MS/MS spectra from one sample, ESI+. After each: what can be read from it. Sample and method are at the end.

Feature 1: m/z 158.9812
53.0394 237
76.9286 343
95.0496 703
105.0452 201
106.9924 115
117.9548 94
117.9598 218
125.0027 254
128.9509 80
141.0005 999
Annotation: Unknown. The spectrum may be mixed. Retention 698 s. Energy setting: 20.

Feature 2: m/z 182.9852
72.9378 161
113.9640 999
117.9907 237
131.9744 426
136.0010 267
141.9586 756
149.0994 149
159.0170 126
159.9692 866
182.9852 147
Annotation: Likely inorganic or metal-containing ion. Retention 699 s. Energy setting: 20.

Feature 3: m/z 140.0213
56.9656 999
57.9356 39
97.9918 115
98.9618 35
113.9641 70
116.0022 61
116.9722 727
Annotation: Likely inorganic or metal-containing ion. The spectrum may be mixed. Retention 699 s. Energy setting: 20.

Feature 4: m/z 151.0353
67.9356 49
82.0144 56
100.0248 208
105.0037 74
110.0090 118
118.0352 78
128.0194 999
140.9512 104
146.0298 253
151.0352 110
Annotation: Probably not a sample metabolite as such: magnesium adduct ion, MgC5H7N2O2+. Retention 699 s. Energy setting: 20.

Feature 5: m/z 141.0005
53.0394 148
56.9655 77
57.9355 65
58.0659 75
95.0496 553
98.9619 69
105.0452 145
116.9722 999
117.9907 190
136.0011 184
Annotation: Ion formula C6H5O2S+; adduct and structure open. Much of the strong signal is not assigned to this ion. Retention 699 s. Energy setting: 20.

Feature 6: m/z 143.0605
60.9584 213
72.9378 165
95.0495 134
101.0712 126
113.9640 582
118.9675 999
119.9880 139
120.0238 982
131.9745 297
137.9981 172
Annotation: Not annotated. The spectrum may be mixed. Retention 700 s. Energy setting: 20.

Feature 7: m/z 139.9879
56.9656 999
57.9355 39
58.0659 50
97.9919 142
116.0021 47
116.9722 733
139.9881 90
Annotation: Likely inorganic or metal-containing ion. The spectrum may be mixed. Retention 700 s. Energy setting: 20.

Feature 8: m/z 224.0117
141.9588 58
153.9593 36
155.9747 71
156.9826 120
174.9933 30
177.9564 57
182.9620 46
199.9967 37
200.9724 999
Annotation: Likely inorganic or metal-containing ion. The spectrum may be mixed. Retention 700 s. Energy setting: 20.

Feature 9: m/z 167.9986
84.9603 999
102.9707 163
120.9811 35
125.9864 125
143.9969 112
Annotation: Likely inorganic or metal-containing ion. The spectrum may be mixed. Retention 700 s. Energy setting: 20.

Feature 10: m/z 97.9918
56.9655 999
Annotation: Likely inorganic or metal-containing ion. This scan alone may not settle the call. Retention 700 s. Energy setting: 20.

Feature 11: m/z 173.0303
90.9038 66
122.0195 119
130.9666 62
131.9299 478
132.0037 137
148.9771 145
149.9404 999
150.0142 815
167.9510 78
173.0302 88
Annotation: Likely inorganic or metal-containing ion. This scan alone may not settle the call. Retention 701 s. Energy setting: 20.

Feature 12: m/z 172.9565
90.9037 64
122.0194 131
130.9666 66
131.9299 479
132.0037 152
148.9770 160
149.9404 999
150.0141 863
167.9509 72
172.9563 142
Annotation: Likely inorganic or metal-containing ion. The spectrum may be mixed. Retention 701 s. Energy setting: 20.

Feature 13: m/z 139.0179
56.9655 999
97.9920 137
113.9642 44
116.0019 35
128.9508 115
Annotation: Likely inorganic or metal-containing ion. Retention 701 s. Energy setting: 20.

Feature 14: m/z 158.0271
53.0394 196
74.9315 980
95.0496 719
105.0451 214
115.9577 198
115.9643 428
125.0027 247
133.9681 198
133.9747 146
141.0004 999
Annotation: Ion formula C6H8NO2S+; adduct and structure open. Much of the strong signal is not assigned to this ion. Retention 701 s. Energy setting: 20.

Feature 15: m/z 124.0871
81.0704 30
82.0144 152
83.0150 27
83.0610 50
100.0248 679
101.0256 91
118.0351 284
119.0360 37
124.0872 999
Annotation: Ion formula C6H10N3+; adduct and structure open. Much of the strong signal is not assigned to this ion. The spectrum may be mixed. Retention 701 s. Energy setting: 20.

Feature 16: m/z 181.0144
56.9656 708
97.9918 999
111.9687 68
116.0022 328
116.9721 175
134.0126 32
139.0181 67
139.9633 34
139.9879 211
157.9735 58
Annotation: Likely inorganic or metal-containing ion. The spectrum may be mixed. Retention 701 s. Energy setting: 20.

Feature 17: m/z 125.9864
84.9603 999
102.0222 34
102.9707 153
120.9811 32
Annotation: Probably not a sample metabolite as such: calcium adduct ion, CaC3H4NO2+. Retention 702 s. Energy setting: 20.

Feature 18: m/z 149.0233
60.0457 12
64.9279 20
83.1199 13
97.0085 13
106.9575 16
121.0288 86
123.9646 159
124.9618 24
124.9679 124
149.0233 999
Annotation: Tentative composition C8H5O3+. Retention 702 s. Energy setting: 20.

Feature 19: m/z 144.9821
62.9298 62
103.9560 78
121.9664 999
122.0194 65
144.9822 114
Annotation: Likely inorganic or metal-containing ion. Retention 702 s. Energy setting: 20.

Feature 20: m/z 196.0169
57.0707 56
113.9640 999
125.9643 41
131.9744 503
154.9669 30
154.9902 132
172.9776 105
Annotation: Likely inorganic or metal-containing ion. Retention 702 s. Energy setting: 20.

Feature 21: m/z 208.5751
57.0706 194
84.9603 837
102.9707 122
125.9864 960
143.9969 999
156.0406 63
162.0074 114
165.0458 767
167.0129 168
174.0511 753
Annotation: Likely inorganic or metal-containing ion. This scan alone may not settle the call. The spectrum may be mixed. Retention 703 s. Energy setting: 20.

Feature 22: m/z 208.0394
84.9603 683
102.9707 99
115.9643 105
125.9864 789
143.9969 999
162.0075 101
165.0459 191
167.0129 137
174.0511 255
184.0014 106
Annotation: Probably not a sample metabolite as such: calcium adduct ion, CaC7H10N3O2+. This scan alone may not settle the call. Retention 703 s. Energy setting: 20.

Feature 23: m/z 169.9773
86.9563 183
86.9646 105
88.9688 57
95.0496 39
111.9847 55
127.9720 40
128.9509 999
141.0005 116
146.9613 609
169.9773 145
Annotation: Likely inorganic or metal-containing ion. Retention 704 s. Energy setting: 20.

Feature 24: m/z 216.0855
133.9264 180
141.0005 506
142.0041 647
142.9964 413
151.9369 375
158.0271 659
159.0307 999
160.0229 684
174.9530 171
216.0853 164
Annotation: Losses from the precursor: C4H8 to 160.0229. Retention 704 s. Energy setting: 20.

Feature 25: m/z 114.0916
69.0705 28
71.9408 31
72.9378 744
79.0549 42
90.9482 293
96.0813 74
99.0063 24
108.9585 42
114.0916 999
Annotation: Tentative composition C6H12NO+. The spectrum may be mixed. Retention 704 s. Energy setting: 20.

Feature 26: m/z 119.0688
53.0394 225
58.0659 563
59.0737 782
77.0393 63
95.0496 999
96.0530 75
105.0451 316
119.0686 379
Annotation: Tentative composition C8H8N+. What was isolated is the M+1 isotope of that ion. Retention 704 s. Energy setting: 20.

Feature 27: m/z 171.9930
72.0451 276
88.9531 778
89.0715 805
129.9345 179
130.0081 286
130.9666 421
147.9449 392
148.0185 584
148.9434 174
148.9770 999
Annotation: Probably not a sample metabolite as such: iron adduct ion, FeC4H8N2O2+. Retention 705 s. Energy setting: 20.

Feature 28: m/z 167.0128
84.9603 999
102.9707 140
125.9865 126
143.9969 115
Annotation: Likely inorganic or metal-containing ion. Retention 705 s. Energy setting: 20.

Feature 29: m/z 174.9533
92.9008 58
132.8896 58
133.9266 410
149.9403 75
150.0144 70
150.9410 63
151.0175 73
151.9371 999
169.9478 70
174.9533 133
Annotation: Likely inorganic or metal-containing ion. Retention 705 s. Energy setting: 20.

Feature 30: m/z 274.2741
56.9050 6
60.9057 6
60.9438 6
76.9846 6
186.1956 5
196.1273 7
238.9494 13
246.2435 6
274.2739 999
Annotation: Tentative composition C16H36NO2+. Retention 705 s. Energy setting: 20.

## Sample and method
MS platform: Thermo Q Exactive HF hybrid Orbitrap
Sample metadata: run type: pooled QC; material: Phytoplankton
Project: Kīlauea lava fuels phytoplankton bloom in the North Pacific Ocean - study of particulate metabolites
